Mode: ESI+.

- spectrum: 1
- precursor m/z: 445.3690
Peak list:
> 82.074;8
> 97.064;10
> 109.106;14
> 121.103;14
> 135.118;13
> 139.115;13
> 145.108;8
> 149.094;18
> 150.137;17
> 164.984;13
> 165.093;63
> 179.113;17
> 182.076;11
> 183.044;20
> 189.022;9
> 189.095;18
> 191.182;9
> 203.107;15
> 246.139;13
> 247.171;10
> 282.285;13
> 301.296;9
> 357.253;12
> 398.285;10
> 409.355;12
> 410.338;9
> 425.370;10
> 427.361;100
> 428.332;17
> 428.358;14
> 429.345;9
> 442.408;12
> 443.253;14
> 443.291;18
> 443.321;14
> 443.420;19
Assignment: Tentative composition C29H49O3+. Much of the strong signal is not assigned to this ion. Elutes at 10.1 min.

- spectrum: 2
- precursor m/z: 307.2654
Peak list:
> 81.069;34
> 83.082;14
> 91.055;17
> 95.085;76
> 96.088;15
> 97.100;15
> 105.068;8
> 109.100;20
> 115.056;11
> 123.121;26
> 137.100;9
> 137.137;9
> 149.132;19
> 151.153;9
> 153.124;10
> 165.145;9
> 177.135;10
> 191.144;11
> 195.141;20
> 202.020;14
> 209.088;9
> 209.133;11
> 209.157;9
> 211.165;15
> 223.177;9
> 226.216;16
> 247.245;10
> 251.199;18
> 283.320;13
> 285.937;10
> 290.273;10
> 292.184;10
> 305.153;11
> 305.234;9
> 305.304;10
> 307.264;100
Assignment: Ion formula C20H35O2+; adduct and structure open. Elutes at 10.1 min.

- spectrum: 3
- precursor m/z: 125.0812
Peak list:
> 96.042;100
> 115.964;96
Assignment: Likely inorganic or metal-containing ion. This scan alone may not settle the call. Elutes at 10.2 min.

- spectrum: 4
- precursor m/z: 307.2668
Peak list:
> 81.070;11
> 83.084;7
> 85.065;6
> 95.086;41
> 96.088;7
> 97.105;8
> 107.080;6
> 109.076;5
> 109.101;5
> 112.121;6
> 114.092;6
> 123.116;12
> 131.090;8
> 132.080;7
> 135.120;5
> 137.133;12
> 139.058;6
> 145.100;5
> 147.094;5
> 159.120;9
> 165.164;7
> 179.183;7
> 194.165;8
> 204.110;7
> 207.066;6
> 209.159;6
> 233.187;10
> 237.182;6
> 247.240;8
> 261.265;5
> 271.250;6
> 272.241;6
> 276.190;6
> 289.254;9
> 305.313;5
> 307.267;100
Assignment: Mass differences fit H2O to 289.254. By mass alone: 165.164 C12H21+, 137.133 C10H17+, 107.080 C3H11N2O2+, 95.086 C7H11+, 83.084 C6H11+, 81.070 C6H9+. Elutes at 10.2 min.

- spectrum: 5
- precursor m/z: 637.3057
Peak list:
> 147.119;3
> 151.018;1
> 239.048;2
> 254.987;1
> 260.994;3
> 313.275;1
> 337.027;17
> 338.025;2
> 393.089;15 (C15H23O8P2+)
> 394.095;5
> 395.097;1
> 469.123;2
> 525.182;9 (C25H35O8P2+)
> 526.188;2
> 581.246;40 (C29H43O8P2+)
> 582.246;13
> 583.248;1
> 634.417;2
> 634.481;3
> 635.517;1
> 637.307;100 (precursor)
Assignment: Tentative composition C33H51O8P2+. Elutes at 10.2 min.

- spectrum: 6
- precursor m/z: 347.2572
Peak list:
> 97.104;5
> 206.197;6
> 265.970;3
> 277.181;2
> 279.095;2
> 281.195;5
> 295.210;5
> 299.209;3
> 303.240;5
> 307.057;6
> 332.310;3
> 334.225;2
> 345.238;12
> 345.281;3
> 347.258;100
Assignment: Tentative composition C20H36NaO3+. This scan alone may not settle the call. Elutes at 10.2 min.

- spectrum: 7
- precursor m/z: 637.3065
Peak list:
> 147.118;5 (C11H15+)
> 163.018;1
> 227.050;1
> 239.048;3
> 337.027;16
> 338.031;2
> 393.089;13 (C15H23O8P2+)
> 394.092;2
> 469.117;2 (C21H27O8P2+)
> 525.183;7 (C25H35O8P2+)
> 526.186;2
> 581.243;38 (C29H43O8P2+)
> 582.248;11
> 583.250;4
> 637.306;100 (precursor)
Assignment: Tentative composition C33H51O8P2+. Elutes at 10.2 min.

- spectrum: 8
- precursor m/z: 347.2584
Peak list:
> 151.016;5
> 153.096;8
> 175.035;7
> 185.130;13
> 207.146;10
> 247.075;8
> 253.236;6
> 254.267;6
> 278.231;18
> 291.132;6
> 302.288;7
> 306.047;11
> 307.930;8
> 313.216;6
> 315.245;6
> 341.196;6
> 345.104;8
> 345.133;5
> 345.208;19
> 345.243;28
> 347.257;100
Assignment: Tentative composition C20H36NaO3+. This scan alone may not settle the call. Elutes at 10.2 min.

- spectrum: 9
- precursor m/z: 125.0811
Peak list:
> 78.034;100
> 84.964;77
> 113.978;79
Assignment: Tentative composition C5H9N4+. This scan alone may not settle the call. Elutes at 10.3 min.

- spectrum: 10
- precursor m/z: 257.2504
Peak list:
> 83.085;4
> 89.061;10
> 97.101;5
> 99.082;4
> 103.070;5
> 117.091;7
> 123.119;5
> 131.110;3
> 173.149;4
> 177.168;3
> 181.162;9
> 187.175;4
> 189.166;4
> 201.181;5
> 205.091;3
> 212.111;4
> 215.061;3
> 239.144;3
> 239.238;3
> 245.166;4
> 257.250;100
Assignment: Ion formula C16H33O2+; adduct and structure open. This scan alone may not settle the call. Elutes at 10.3 min.

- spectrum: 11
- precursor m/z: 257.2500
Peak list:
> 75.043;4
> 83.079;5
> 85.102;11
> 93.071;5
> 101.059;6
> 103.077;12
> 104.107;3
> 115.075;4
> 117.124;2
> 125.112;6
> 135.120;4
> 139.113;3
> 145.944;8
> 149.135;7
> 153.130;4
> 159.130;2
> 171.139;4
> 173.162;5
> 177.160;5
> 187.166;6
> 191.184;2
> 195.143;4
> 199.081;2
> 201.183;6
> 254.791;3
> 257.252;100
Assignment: By mass alone: 103.077 C5H11O2+, 85.102 C6H13+. Elutes at 10.3 min.

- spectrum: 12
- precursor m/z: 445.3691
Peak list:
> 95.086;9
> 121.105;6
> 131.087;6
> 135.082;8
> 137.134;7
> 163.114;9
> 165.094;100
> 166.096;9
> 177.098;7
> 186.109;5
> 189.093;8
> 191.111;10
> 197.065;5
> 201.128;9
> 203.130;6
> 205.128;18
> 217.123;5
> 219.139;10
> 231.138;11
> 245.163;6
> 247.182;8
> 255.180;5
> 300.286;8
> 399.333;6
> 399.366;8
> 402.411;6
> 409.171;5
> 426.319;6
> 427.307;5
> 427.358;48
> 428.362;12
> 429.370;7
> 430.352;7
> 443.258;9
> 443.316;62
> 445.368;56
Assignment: Tentative composition C29H49O3+. Much of the strong signal is not assigned to this ion. Elutes at 10.3 min.

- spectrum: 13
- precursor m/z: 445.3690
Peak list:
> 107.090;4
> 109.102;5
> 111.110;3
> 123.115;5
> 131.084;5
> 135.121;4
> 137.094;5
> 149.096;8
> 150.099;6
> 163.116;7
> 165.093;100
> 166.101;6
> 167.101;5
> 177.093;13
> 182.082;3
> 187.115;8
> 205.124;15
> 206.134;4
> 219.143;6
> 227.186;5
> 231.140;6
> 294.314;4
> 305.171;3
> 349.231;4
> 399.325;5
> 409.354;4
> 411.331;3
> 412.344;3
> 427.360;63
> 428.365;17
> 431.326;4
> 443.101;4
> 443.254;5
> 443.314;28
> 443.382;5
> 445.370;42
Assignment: Tentative composition C29H49O3+. Elutes at 10.3 min.

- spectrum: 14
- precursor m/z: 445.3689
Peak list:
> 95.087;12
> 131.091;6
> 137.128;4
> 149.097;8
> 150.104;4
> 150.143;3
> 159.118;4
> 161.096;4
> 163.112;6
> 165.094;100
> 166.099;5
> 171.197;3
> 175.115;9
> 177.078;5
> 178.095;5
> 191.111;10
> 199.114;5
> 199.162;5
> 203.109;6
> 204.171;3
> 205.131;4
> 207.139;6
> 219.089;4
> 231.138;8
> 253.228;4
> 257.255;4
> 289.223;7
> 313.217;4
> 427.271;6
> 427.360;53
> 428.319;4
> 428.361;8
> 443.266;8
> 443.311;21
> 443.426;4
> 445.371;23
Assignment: Tentative composition C29H49O3+. Much of the strong signal is not assigned to this ion. Elutes at 10.3 min.

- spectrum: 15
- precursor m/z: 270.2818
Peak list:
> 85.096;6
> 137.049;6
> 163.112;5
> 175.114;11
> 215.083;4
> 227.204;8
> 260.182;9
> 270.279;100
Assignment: Tentative composition C17H36NO+. This scan alone may not settle the call. Elutes at 10.3 min.

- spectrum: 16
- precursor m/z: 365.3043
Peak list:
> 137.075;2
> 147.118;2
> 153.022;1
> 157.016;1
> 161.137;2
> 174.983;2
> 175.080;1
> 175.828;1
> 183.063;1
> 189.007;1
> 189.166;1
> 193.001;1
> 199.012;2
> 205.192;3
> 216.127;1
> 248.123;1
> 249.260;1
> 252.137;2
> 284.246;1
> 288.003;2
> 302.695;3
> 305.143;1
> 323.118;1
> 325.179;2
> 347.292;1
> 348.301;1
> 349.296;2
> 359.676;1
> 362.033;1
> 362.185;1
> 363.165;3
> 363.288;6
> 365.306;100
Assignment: Tentative composition C21H42NaO3+. This scan alone may not settle the call. Elutes at 10.3 min.

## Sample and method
Source: Mus musculus
Mass spectrometer: maXis
Preparation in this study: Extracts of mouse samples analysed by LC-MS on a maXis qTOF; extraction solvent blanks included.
Model: MUP-uPA
Genotype: Cd8a knockout
Dataset: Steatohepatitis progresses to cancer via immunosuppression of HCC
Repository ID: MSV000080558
